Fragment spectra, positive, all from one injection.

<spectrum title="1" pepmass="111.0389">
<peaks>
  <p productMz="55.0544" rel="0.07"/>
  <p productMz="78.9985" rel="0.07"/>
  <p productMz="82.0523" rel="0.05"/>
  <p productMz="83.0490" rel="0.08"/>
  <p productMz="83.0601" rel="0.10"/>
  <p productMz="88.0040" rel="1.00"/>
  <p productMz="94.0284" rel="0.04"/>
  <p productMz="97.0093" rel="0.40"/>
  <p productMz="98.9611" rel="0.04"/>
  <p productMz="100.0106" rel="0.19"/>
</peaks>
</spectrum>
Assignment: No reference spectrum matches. Formula: undetermined. Eluted at 166 s.

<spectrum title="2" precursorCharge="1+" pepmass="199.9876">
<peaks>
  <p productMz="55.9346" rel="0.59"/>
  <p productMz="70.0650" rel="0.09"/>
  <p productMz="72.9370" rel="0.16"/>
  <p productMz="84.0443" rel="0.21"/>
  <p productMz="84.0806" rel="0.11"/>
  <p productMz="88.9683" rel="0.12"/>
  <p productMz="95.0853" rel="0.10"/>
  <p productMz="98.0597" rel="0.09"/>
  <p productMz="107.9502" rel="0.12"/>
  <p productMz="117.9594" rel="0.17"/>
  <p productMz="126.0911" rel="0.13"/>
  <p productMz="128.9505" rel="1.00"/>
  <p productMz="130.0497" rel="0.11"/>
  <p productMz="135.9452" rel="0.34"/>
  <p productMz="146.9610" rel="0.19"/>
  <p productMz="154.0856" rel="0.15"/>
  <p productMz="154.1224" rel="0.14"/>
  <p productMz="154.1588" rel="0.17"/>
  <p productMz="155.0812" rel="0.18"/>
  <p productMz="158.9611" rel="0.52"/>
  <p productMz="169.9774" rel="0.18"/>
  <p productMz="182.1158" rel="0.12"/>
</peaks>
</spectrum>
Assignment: Reads as inorganic or metal-containing ion. Eluted at 167 s.

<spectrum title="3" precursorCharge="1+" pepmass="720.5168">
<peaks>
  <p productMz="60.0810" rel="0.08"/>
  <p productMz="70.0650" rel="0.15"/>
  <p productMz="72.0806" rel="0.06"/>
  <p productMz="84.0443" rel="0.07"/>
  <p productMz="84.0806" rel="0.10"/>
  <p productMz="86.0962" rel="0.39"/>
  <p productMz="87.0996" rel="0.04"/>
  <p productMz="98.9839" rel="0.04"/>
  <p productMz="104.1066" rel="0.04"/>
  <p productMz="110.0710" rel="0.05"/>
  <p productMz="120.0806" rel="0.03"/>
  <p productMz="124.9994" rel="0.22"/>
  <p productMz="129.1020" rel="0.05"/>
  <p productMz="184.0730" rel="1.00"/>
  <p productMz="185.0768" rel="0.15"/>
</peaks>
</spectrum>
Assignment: A weak lead: PC 30:1;O, C38H75NO9P, [M]+. Eluted at 167 s.
Annotated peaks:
  184.0730 C5H15NO4P+
  124.9994 C2H6O4P+
  86.0962 C5H12N+
  84.0806 C5H10N+
  84.0443 C4H6NO+
  72.0806 C4H10N+
  70.0650 C4H8N+
  60.0810 C3H10N+

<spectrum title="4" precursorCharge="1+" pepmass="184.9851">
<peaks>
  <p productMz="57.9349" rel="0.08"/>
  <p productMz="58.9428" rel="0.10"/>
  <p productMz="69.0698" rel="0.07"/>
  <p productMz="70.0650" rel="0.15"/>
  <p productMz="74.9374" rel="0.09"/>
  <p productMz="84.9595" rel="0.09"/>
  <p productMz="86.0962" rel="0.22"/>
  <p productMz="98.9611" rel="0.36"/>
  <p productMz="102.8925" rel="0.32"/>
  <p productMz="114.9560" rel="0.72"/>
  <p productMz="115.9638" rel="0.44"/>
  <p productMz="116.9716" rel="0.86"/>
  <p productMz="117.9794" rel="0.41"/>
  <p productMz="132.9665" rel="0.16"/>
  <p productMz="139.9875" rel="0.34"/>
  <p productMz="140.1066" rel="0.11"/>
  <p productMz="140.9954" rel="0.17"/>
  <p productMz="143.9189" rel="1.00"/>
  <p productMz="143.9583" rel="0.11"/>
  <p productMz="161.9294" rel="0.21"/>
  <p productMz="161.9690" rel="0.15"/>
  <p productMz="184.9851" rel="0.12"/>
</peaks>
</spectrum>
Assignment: Reads as inorganic or metal-containing ion. Eluted at 169 s.

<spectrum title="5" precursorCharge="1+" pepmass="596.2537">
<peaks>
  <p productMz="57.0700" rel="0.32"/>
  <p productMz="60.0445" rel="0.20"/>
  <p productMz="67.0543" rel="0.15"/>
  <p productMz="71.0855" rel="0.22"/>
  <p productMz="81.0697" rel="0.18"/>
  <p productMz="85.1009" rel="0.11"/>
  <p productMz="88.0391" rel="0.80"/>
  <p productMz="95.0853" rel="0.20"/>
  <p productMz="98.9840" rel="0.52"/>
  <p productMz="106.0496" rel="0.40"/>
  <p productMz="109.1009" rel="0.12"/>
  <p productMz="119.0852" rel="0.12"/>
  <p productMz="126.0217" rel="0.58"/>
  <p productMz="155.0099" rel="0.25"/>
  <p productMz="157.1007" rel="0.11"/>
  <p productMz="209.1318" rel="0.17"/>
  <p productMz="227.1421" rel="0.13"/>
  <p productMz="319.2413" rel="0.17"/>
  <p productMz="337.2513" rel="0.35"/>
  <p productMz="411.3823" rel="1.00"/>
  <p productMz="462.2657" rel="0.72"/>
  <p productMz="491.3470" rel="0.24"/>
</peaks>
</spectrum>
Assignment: Ion formula probably C26H46NO10S2+. Class: Steroids and steroid derivatives. Eluted at 169 s.
Annotated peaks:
  337.2513 C24H33O+
  319.2413 C24H31+
  227.1421 C16H19O+
  209.1318 C16H17+
  157.1007 C12H13+
  126.0217 C2H8NO3S+
  119.0852 C9H11+
  109.1009 C8H13+
  106.0496 C3H8NO3+
  95.0853 C7H11+
  88.0391 C3H6NO2+
  85.1009 C6H13+
  81.0697 C6H9+
  71.0855 C5H11+
  67.0543 C5H7+
  60.0445 C2H6NO+
  57.0700 C4H9+

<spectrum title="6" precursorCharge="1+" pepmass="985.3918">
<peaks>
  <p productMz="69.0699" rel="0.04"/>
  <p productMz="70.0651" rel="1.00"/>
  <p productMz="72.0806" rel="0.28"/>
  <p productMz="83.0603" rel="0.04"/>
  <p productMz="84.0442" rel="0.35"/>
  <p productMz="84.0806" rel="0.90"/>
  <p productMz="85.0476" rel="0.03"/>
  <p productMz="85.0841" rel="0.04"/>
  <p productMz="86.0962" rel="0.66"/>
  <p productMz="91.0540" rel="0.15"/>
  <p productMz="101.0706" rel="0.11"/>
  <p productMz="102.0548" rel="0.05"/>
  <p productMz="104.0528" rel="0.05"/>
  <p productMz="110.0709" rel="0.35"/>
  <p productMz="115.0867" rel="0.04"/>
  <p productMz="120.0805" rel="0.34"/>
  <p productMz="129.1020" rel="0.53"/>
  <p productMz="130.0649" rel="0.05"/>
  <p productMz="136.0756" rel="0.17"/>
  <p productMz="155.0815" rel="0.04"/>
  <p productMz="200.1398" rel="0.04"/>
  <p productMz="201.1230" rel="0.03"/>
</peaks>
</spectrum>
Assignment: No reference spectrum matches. Formula: undetermined. Small ions: 136.0756 C8H10NO+, 129.1020 C6H13N2O+, 120.0805 C8H10N+, 110.0709 C5H8N3+, 101.0706 C4H9N2O+, 91.0540 C7H7+, 86.0962 C5H12N+, 84.0806 C5H10N+, 84.0442 C4H6NO+, 72.0806 C4H10N+, 70.0651 C4H8N+. Eluted at 172 s.

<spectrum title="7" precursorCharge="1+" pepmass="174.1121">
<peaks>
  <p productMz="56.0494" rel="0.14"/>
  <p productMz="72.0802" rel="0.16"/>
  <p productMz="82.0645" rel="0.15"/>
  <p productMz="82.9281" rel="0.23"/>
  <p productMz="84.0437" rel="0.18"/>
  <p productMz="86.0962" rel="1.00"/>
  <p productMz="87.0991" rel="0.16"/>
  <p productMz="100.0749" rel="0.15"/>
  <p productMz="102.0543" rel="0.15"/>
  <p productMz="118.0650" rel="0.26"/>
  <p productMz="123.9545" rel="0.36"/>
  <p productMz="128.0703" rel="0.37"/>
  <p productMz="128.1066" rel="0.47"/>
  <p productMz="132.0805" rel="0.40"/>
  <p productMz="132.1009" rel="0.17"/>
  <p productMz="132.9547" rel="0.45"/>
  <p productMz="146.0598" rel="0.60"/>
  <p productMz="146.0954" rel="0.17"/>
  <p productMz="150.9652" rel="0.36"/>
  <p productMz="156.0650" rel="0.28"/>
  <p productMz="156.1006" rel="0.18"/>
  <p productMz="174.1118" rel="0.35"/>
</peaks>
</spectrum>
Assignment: Likely formula C8H15NO3 ([M+H]+, ion C8H16NO3+). Eluted at 172 s.

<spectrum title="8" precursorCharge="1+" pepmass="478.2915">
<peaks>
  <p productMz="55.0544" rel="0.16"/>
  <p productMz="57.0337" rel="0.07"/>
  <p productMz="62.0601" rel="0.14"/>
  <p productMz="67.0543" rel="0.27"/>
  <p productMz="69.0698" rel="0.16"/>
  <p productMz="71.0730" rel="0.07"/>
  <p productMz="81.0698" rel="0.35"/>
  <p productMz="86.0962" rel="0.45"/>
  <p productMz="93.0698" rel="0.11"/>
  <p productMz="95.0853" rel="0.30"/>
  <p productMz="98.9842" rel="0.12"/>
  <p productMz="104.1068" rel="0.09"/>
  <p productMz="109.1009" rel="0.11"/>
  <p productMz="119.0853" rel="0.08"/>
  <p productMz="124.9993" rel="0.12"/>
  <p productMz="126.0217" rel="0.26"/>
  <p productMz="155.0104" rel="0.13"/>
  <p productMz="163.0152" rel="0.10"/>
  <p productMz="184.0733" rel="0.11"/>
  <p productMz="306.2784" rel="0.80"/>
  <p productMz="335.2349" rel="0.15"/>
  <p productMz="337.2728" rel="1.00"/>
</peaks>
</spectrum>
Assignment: Ion formula probably C23H45NO7P+. Class: Glycerophospholipids. Eluted at 174 s.
Annotated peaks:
  337.2728 C21H37O3+
  335.2349 C17H36O4P+
  306.2784 C20H36NO+
  184.0733 C5H15NO4P+
  163.0152 C5H8O4P+
  155.0104 C3H8O5P+
  124.9993 C2H6O4P+
  119.0853 C9H11+
  109.1009 C8H13+
  104.1068 C5H14NO+
  98.9842 H4O4P+
  95.0853 C7H11+
  93.0698 C7H9+
  86.0962 C5H12N+
  81.0698 C6H9+
  69.0698 C5H9+
  67.0543 C5H7+
  62.0601 C2H8NO+
  57.0337 C3H5O+
  55.0544 C4H7+

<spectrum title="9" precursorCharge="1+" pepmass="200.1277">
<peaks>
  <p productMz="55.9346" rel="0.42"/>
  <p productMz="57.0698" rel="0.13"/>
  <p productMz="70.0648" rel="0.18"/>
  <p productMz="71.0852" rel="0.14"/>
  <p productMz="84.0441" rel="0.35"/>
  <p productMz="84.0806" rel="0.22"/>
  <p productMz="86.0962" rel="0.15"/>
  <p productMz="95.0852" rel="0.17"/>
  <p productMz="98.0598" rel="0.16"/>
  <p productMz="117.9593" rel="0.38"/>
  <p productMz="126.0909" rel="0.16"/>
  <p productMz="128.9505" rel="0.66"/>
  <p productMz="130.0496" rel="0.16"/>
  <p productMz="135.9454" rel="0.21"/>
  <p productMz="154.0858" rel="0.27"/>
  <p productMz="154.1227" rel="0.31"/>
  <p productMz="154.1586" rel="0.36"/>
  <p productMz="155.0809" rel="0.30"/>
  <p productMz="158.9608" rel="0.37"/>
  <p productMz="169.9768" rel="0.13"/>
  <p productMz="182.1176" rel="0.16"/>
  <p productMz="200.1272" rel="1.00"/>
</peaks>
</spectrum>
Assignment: Ion formula probably C10H18NO3+. The call may need more than this one scan. Eluted at 178 s.

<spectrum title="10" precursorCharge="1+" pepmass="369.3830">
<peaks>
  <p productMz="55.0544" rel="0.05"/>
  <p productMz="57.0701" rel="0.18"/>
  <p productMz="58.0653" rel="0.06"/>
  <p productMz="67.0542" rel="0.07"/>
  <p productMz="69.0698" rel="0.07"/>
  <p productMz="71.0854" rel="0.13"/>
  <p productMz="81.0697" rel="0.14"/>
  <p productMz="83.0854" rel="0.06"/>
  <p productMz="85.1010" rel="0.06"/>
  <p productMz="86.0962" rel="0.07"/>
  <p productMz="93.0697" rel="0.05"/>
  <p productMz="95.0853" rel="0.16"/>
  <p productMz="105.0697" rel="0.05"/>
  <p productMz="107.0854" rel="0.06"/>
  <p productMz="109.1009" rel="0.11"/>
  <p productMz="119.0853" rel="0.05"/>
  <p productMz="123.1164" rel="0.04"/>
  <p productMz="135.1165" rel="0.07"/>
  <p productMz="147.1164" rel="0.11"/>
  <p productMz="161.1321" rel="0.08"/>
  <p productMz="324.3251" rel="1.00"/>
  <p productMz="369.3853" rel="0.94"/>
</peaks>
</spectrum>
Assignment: [M+H]+ of C23H48N2O; probably Stearamidopropyl dimethylamine, CCCCCCCCCCCCCCCCCC(=O)NCCCN(C)C or a near isomer. Class: Fatty Acyls. Eluted at 178 s.
Annotated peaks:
  369.3853 precursor
  324.3251 C21H42NO+
  161.1321 C12H17+
  147.1164 C11H15+
  135.1165 C10H15+
  119.0853 C9H11+
  109.1009 C8H13+
  107.0854 C8H11+
  105.0697 C8H9+
  95.0853 C7H11+
  93.0697 C7H9+
  86.0962 C5H12N+
  85.1010 C6H13+
  83.0854 C6H11+
  81.0697 C6H9+
  71.0854 C5H11+
  69.0698 C5H9+
  67.0542 C5H7+
  58.0653 C3H8N+
  57.0701 C4H9+
  55.0544 C4H7+
Chance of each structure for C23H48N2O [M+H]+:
  Stearamidopropyl dimethylamine, CCCCCCCCCCCCCCCCCC(=O)NCCCN(C)C (0.70)
  N-[3-(dimethylamino)propyl]-16-methylheptadecanamide, CC(C)CCCCCCCCCCCCCCC(=O)NCCCN(C)C (0.10)
  none of these (0.20)

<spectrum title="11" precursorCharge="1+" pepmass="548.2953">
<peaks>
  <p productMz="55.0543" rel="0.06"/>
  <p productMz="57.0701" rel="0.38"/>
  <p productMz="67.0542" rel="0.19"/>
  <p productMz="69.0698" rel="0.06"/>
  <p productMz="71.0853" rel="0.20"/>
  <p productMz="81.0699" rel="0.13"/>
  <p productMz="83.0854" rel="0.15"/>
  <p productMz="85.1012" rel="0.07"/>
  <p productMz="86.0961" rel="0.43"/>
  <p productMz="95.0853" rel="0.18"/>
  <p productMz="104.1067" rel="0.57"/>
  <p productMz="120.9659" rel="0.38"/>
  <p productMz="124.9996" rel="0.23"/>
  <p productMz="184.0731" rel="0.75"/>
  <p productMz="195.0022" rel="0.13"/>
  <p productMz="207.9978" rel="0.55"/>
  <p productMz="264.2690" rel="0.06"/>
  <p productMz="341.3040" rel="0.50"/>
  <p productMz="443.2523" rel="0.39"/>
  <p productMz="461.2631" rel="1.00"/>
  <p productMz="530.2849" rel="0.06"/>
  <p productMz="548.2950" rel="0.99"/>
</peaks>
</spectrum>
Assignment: Probably LPS 18:0, C24H48NO9P, as [M+Na]+. Eluted at 178 s.
Annotated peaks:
  548.2950 precursor
  530.2849 C24H46NNaO8P+
  461.2631 C21H43NaO7P+
  443.2523 C21H41NaO6P+
  341.3040 C21H41O3+
  264.2690 C18H34N+
  207.9978 C3H8NNaO6P+
  195.0022 C3H9NaO6P+
  104.1067 C5H14NO+
  95.0853 C7H11+
  86.0961 C5H12N+
  85.1012 C6H13+
  83.0854 C6H11+
  81.0699 C6H9+
  71.0853 C5H11+
  69.0698 C5H9+
  67.0542 C5H7+
  57.0701 C4H9+
  55.0543 C4H7+

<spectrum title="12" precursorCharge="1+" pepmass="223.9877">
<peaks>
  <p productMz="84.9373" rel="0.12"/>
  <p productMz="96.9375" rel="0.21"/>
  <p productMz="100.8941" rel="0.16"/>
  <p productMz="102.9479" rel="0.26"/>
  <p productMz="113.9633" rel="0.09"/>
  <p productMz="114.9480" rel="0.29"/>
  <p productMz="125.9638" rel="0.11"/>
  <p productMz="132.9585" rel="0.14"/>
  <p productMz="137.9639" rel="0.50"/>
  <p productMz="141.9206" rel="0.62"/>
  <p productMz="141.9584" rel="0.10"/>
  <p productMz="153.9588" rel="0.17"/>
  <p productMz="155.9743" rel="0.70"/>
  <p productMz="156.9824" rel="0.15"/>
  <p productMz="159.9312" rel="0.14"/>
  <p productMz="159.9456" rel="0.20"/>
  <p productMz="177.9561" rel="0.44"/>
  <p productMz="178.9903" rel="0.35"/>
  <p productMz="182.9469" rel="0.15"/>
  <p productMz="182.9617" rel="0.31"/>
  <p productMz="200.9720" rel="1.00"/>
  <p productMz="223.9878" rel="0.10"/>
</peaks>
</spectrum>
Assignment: Reads as inorganic or metal-containing ion. Eluted at 179 s.

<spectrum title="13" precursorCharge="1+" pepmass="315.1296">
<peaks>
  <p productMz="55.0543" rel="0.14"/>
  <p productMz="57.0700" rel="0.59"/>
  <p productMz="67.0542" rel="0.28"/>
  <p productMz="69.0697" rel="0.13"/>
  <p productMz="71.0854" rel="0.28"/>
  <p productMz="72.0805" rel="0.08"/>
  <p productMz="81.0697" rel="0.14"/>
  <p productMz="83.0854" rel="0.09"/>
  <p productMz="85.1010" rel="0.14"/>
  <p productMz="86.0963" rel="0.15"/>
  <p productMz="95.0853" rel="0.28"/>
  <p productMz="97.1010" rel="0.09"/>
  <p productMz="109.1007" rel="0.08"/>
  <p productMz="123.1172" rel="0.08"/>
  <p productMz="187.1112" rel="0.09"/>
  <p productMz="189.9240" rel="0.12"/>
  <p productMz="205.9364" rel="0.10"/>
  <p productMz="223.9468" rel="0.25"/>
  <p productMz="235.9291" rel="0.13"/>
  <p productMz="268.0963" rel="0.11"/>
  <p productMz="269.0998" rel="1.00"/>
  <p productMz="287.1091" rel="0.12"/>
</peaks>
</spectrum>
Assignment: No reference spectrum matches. Formula: undetermined. Small ions: 109.1007 C8H13+, 97.1010 C7H13+, 95.0853 C7H11+, 86.0963 C5H12N+, 85.1010 C6H13+, 83.0854 C6H11+, 81.0697 C6H9+, 72.0805 C4H10N+, 71.0854 C5H11+, 69.0697 C5H9+, 67.0542 C5H7+, 57.0700 C4H9+, 55.0543 C4H7+. Eluted at 180 s.

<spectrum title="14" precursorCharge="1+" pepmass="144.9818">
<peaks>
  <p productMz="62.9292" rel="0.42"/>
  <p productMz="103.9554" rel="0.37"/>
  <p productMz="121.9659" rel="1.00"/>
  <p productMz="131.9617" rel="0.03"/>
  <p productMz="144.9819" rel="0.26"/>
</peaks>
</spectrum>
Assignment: Reads as inorganic or metal-containing ion. Eluted at 182 s.

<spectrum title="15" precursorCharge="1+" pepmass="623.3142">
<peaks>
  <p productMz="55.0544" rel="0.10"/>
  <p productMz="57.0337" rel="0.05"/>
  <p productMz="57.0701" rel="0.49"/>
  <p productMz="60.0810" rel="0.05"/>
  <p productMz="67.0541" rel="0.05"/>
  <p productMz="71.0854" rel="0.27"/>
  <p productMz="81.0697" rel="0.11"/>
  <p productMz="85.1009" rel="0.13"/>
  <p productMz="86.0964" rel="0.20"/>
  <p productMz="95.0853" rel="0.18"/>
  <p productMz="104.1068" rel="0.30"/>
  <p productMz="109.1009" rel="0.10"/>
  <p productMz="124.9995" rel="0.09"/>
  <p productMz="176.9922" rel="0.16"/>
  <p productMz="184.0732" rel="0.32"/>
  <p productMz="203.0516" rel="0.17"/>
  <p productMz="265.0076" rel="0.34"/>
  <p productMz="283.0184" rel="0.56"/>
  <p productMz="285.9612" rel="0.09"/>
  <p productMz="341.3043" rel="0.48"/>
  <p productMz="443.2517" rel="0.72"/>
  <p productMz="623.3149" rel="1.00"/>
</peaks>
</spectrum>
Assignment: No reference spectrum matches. Formula: undetermined. Precursor loses C6H12O6 to 443.2517. Small ions: 109.1009 C8H13+, 104.1068 C5H14NO+, 95.0853 C7H11+, 86.0964 C5H12N+, 85.1009 C6H13+, 81.0697 C6H9+, 71.0854 C5H11+, 67.0541 C5H7+, 60.0810 C3H10N+, 57.0701 C4H9+, 57.0337 C3H5O+, 55.0544 C4H7+. Eluted at 183 s.

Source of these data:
Instrument: Q Exactive
Method: C8 reverse phase, positive ESI, Q Exactive Plus, ddMS2
Run type: blank
Title: Mice GIMap Stomach Positive
